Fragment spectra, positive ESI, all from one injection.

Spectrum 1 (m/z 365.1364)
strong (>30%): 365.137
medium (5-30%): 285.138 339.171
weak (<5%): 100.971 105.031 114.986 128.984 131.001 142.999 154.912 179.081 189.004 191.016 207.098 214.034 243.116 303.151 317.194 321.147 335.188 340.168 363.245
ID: Best ion formula, uncertain: C20H22NaO5+. This scan alone may not settle the call. Retention time: 6.4 min.

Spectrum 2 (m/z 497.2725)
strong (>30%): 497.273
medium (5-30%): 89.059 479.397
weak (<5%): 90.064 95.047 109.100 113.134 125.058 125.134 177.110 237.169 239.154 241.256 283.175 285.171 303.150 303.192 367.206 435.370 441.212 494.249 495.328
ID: Composition C24H42NaO9+; not identified further. This ion alone may not settle the call. Retention time: 6.4 min.

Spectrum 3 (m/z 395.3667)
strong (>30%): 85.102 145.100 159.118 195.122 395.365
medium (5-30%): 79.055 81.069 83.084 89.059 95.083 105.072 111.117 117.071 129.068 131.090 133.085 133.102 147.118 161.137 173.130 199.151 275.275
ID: Best ion formula, uncertain: C29H47+. This scan alone may not settle the call. Retention time: 6.5 min.

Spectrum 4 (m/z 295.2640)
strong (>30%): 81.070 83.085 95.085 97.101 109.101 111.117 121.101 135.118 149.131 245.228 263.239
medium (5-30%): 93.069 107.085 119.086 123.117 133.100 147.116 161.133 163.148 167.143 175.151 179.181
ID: Composition C19H35O2+; not identified further. Class: Fatty Acyls. Retention time: 6.5 min.
Assigned peaks: m/z 81.070 C6H9+; m/z 83.085 C6H11+; m/z 95.085 C7H11+; m/z 97.101 C7H13+ (loss of C12H22O2); m/z 109.101 C8H13+ (loss of C11H22O2); m/z 111.117 C8H15+ (loss of C11H20O2); m/z 119.086 C9H11+ (loss of C10H24O2); m/z 121.101 C9H13+ (loss of C10H22O2); m/z 123.117 C9H15+ (loss of C10H20O2); m/z 133.100 C10H13+ (loss of C9H22O2); m/z 147.116 C11H15+ (loss of C8H20O2); m/z 161.133 C12H17+ (loss of C7H18O2); m/z 163.148 C12H19+ (loss of C7H16O2); m/z 167.143 C11H19O+ (loss of C8H16O)

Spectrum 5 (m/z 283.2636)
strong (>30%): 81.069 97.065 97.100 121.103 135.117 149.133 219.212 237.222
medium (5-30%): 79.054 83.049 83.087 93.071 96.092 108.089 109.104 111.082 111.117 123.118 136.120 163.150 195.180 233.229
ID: Composition C18H35O2+; not identified further. This scan alone may not settle the call. Retention time: 6.5 min.
Assigned peaks: m/z 79.054 C6H7+; m/z 81.069 C6H9+; m/z 83.049 C5H7O+; m/z 83.087 C6H11+; m/z 97.065 C6H9O+ (loss of C12H26O); m/z 97.100 C7H13+ (loss of C11H22O2); m/z 111.117 C8H15+ (loss of C10H20O2); m/z 123.118 C9H15+ (loss of C9H20O2); m/z 135.117 C10H15+ (loss of C8H20O2); m/z 149.133 C11H17+ (loss of C7H18O2); m/z 237.222 C16H29O+ (loss of C2H6O)

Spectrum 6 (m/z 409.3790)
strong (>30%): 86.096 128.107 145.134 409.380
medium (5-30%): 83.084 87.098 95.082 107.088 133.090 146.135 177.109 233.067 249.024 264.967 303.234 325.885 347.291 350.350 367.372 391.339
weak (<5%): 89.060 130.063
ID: Best ion formula, uncertain: C25H49N2O2+. Retention time: 6.6 min.
Assigned peaks: m/z 86.096 C5H12N+; m/z 128.107 C7H14NO+; m/z 145.134 C7H17N2O+; m/z 409.380 C25H49N2O2+ precursor

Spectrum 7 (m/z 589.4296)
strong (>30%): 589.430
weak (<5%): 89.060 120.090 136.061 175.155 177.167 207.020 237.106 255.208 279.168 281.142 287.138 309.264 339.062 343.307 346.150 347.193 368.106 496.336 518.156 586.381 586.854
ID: Best ion formula, uncertain: C30H62NaO9+. This ion alone may not settle the call. Retention time: 6.6 min.

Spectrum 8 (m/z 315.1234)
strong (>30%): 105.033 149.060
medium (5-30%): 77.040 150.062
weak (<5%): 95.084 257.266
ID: Tentatively Diethylene glycol dibenzoate, O=C(OCCOCCOC(=O)c1ccccc1)c1ccccc1 (C18H18O5, [M+H]+). This scan alone may not settle the call. Retention time: 6.6 min.
Assigned peaks: m/z 105.033 C7H5O+; m/z 149.060 C9H9O2+ (loss of C9H10O3)
Ranked candidates for C18H18O5 [M+H]+: Diethylene glycol dibenzoate, O=C(OCCOCCOC(=O)c1ccccc1)c1ccccc1 0.57; not listed 0.43

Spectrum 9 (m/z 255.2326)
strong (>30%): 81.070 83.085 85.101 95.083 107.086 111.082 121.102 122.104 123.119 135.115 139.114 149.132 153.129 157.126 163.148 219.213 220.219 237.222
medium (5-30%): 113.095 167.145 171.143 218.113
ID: Composition C16H31O2+; not identified further. Some main peaks are unassigned, so the spectrum may be mixed. Retention time: 6.6 min.

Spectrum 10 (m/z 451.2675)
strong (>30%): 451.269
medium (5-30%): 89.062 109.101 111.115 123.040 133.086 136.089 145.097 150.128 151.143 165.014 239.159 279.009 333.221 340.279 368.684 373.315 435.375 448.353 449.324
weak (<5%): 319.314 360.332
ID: Low-mass fragments fit 150.128 C10H16N+, 145.097 C6H13N2O2+, 109.101 C8H13+. No confident formula. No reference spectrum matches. Retention time: 6.6 min.

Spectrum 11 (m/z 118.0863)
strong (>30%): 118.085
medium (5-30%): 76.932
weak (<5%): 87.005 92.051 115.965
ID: Composition C5H12NO2+; not identified further. Retention time: 6.6 min.

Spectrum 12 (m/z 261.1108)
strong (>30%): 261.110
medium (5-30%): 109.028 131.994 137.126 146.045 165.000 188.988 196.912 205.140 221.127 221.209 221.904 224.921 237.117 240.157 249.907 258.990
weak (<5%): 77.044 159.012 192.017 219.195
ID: Best ion formula, uncertain: C13H18NaO4+. This scan alone may not settle the call. Retention time: 6.7 min.

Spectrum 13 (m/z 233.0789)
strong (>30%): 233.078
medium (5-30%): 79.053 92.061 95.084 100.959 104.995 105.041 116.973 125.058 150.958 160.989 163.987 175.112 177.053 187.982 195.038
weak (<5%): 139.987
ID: Best ion formula, uncertain: C11H14NaO4+. Retention time: 6.7 min.

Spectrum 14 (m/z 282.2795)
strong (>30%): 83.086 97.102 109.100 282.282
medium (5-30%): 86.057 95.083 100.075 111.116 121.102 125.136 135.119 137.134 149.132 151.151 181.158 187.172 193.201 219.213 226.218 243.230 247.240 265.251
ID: Low-mass fragments fit 97.102 C7H13+, 83.086 C6H11+. No confident formula. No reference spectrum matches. Retention time: 6.7 min.

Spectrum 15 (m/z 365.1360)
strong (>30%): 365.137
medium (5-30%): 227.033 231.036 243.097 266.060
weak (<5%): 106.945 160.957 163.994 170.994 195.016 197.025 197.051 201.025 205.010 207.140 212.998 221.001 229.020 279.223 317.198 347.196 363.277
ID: Best ion formula, uncertain: C20H22NaO5+. This scan alone may not settle the call. Retention time: 6.8 min.

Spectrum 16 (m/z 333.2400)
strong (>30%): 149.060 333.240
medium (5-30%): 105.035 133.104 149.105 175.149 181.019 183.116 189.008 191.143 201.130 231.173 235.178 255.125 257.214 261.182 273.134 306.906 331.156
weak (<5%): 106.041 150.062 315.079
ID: Composition C19H34NaO3+; not identified further. This ion alone may not settle the call. Retention time: 6.8 min.

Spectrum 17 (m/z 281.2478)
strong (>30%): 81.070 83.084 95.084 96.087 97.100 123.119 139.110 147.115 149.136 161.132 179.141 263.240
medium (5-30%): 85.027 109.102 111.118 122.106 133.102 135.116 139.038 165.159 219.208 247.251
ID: Composition C18H33O2+; not identified further. Some main peaks are unassigned, so the spectrum may be mixed. Retention time: 6.8 min.

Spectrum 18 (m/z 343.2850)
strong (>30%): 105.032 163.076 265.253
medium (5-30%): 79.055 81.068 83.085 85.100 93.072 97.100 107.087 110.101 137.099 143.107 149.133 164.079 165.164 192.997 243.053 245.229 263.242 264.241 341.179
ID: Best ion formula, uncertain: C20H39O4+. Retention time: 6.8 min.

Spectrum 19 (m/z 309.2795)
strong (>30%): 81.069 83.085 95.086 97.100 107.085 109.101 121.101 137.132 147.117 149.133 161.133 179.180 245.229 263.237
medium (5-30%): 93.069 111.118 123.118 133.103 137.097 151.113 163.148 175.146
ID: Composition C20H37O2+; not identified further. Class: Fatty Acyls. Retention time: 6.9 min.
Assigned peaks: m/z 81.069 C6H9+; m/z 83.085 C6H11+; m/z 93.069 C7H9+; m/z 95.086 C7H11+; m/z 97.100 C7H13+; m/z 107.085 C8H11+; m/z 109.101 C8H13+; m/z 111.118 C8H15+ (loss of C12H22O2); m/z 121.101 C9H13+ (loss of C11H24O2); m/z 123.118 C9H15+ (loss of C11H22O2); m/z 137.097 C9H13O+ (loss of C11H24O); m/z 137.132 C10H17+ (loss of C10H20O2); m/z 147.117 C11H15+ (loss of C9H22O2); m/z 149.133 C11H17+ (loss of C9H20O2); m/z 151.113 C10H15O+ (loss of C10H22O); m/z 161.133 C12H17+ (loss of C8H20O2); m/z 163.148 C12H19+ (loss of C8H18O2); m/z 179.180 C13H23+ (loss of C7H14O2); m/z 263.237 C18H31O+ (loss of C2H6O)

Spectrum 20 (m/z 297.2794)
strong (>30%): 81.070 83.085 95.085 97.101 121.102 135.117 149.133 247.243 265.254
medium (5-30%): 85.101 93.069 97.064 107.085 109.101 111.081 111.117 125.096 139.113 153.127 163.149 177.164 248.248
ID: Ion C19H37O2+, likely [M+H]+ of C19H36O2; structure open. Class: Fatty Acyls. Retention time: 6.9 min.
Assigned peaks: m/z 81.070 C6H9+; m/z 83.085 C6H11+; m/z 85.101 C6H13+; m/z 93.069 C7H9+; m/z 95.085 C7H11+; m/z 97.101 C7H13+; m/z 107.085 C8H11+ (loss of C11H26O2); m/z 109.101 C8H13+ (loss of C11H24O2); m/z 111.081 C7H11O+ (loss of C12H26O); m/z 111.117 C8H15+ (loss of C11H22O2); m/z 121.102 C9H13+ (loss of C10H24O2); m/z 125.096 C8H13O+ (loss of C11H24O); m/z 135.117 C10H15+ (loss of C9H22O2); m/z 149.133 C11H17+ (loss of C8H20O2); m/z 153.127 C10H17O+ (loss of C9H20O); m/z 163.149 C12H19+ (loss of C7H18O2); m/z 247.243 C18H31+ (loss of CH6O2); m/z 265.254 C18H33O+ (loss of CH4O)

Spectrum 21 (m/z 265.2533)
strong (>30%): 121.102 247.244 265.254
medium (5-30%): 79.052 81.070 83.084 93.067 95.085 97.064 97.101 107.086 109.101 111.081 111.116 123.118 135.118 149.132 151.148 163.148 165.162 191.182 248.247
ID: Composition C18H33O+; not identified further. Class: Fatty Acyls. Retention time: 6.9 min.
Assigned peaks: m/z 81.070 C6H9+ (loss of C12H24O); m/z 95.085 C7H11+ (loss of C11H22O); m/z 97.101 C7H13+ (loss of C11H20O); m/z 107.086 C8H11+ (loss of C10H22O); m/z 109.101 C8H13+ (loss of C10H20O); m/z 111.081 C7H11O+ (loss of C11H22); m/z 111.116 C8H15+ (loss of C10H18O); m/z 121.102 C9H13+ (loss of C9H20O); m/z 123.118 C9H15+ (loss of C9H18O); m/z 135.118 C10H15+ (loss of C8H18O); m/z 149.132 C11H17+ (loss of C7H16O); m/z 151.148 C11H19+ (loss of C7H14O); m/z 163.148 C12H19+ (loss of C6H14O); m/z 265.254 C18H33O+ precursor

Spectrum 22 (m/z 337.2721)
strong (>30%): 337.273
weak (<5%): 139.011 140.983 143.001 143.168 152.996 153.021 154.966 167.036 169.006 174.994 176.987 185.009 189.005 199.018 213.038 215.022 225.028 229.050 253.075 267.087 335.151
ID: Composition C19H38NaO3+; not identified further. This ion alone may not settle the call. Retention time: 6.9 min.

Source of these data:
Organism or sample type: Homo sapiens
Instrument: maXis
Clinical group: rotavirus vaccine responder
Material: stool
Extract: ethanol extraction
Recent antibiotic use: <1 week
Dataset: CMI - UVA Fecal Metabolomics 10.11.2018
Keywords: CMI, GNPS, Fecal, Metabolomics
Repository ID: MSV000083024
